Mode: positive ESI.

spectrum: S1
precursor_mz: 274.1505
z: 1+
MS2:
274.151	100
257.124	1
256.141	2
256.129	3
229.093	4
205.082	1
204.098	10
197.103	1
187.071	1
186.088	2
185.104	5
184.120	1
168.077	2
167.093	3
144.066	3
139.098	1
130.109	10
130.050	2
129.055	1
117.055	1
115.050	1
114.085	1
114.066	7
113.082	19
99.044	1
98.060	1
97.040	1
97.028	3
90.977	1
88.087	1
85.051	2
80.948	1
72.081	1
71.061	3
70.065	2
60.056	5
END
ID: Neutral losses: C2H7N to 229.093. Ranked ion formulas (unconfirmed): C10H20N5O4+, score 0.89. If right, neutral C10H19N5O4, [M+H]+. Assuming C10H20N5O4+: peaks explained: 257.124 C10H17N4O4+, 256.141 C10H18N5O3+, 229.093 C8H13N4O4+, 204.098 C7H14N3O4+, 197.103 C8H13N4O2+, 187.071 C7H11N2O4+, 186.088 C7H12N3O3+, 185.104 C7H13N4O2+, 184.120 C7H14N5O+, 168.077 C7H10N3O2+, 167.093 C7H11N4O+, 144.066 C6H10NO3+, 139.098 C6H11N4+, 130.050 C5H8NO3+, 129.055 C6H9O3+, 117.055 C5H9O3+, 115.050 C4H7N2O2+, 114.066 C4H8N3O+, 113.082 C4H9N4+, 99.044 C5H7O2+, 98.060 C5H8NO+, 97.040 C4H5N2O+, 97.028 C5H5O2+, 88.087 C3H10N3+, 72.081 C4H10N+, 71.061 C3H7N2+, 70.065 C4H8N+. RT 0.3 min.

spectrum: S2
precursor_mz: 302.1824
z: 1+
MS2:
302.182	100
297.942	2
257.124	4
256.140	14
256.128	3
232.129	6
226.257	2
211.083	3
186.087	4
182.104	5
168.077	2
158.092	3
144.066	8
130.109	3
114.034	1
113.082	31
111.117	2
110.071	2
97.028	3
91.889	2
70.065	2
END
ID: Neutral losses: C2H7N to 257.124, C2H6O to 256.140. Low-mass fragments fit 168.077 C7H10N3O2+, 158.092 C6H12N3O2+, 113.082 C4H9N4+, 111.117 C8H15+, 110.071 C5H8N3+, 97.028 C5H5O2+, 70.065 C4H8N+. Ranked ion formulas (unconfirmed): C12H24N5O4+, score 0.34. RT 0.4 min.

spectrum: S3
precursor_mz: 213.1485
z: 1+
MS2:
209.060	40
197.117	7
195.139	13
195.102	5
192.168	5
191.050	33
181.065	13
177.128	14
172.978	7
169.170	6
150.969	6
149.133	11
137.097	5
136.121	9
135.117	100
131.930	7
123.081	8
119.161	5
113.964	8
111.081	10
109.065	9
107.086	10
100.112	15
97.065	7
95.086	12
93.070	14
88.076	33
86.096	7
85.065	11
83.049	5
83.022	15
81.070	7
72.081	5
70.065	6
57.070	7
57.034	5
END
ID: Ion formula C12H21O3+; adduct and structure open. RT 2.6 min.

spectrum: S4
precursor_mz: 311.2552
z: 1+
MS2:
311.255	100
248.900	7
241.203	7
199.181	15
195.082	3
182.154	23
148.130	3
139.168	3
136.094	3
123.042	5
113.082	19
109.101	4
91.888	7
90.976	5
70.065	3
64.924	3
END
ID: Low-mass fragments fit 113.082 C4H9N4+, 109.101 C8H13+, 70.065 C4H8N+. Ranked ion formulas (unconfirmed): C15H31N6O+, score 0.45. RT 2.8 min.

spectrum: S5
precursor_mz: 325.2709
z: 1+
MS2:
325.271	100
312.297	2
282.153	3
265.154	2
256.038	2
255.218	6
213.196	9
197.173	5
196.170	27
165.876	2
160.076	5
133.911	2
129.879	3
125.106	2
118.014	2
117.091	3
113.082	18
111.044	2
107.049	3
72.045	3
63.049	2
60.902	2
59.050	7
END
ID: Low-mass fragments fit 117.091 C6H13O2+, 113.082 C4H9N4+, 107.049 C7H7O+, 72.045 C3H6NO+, 59.050 C3H7O+. Ranked ion formulas (unconfirmed): C16H33N6O+, score 0.34. RT 3.1 min.

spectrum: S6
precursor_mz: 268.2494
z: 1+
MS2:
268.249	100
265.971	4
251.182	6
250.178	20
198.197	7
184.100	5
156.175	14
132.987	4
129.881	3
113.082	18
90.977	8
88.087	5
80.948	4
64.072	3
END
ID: Low-mass fragments fit 113.082 C4H9N4+, 88.087 C3H10N3+. RT 4.0 min.

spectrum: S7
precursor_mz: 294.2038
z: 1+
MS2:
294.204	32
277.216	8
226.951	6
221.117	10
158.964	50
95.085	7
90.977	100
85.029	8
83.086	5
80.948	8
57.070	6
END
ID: Ion formula C15H29NNaO3+; adduct and structure open. Another ion of the same compound would help confirm this. Some main peaks are unassigned, so the spectrum may be mixed. RT 4.8 min.

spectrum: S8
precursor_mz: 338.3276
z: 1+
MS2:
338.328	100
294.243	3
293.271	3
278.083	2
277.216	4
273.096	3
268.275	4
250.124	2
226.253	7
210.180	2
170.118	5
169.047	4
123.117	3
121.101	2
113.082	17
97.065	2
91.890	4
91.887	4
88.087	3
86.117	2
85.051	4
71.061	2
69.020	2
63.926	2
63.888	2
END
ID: Neutral losses: C2H7N to 293.271. Low-mass fragments fit 123.117 C9H15+, 121.101 C9H13+, 113.082 C4H9N4+, 97.065 C6H9O+, 88.087 C3H10N3+, 71.061 C3H7N2+. RT 5.2 min.

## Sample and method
Sample origin: Homo sapiens
Instrument: Q Exactive
Material: stool
Clinical group: schizophrenia
Method: positive mode, Q Exactive
Data set: Schizophrenia and aging study
